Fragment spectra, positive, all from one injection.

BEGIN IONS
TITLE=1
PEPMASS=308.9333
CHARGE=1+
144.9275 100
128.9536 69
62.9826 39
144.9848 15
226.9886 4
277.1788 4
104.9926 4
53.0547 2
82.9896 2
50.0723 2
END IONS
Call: Likely inorganic or metal-containing ion. The spectrum may be mixed. It comes off at 25 s.

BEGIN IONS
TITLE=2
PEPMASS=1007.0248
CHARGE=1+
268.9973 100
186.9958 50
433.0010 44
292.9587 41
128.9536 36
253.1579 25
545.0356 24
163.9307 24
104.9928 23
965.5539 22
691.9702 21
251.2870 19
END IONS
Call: Likely salt cluster ion: C24H36O24Na13+. It comes off at 22 s.

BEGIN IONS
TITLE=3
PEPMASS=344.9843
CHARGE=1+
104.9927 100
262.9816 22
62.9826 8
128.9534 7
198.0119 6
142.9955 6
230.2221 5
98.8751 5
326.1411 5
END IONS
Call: Candidate ion formulas, none certain: C7H7N4NaO9P+ (score 0.20, explains 61%). It comes off at 26 s.

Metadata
Species: Homo sapiens
Instrument: Thermo Scientific Q Exactive Orbitrap
Run details: method: lipidomics positive mode; clinical group: secondary progressive multiple sclerosis; material: cerebrospinal fluid; time: 12 months after transplantation; treatment: intracerebroventricular transplantation of allogeneic neural stem cells; time group: FU12
Dataset: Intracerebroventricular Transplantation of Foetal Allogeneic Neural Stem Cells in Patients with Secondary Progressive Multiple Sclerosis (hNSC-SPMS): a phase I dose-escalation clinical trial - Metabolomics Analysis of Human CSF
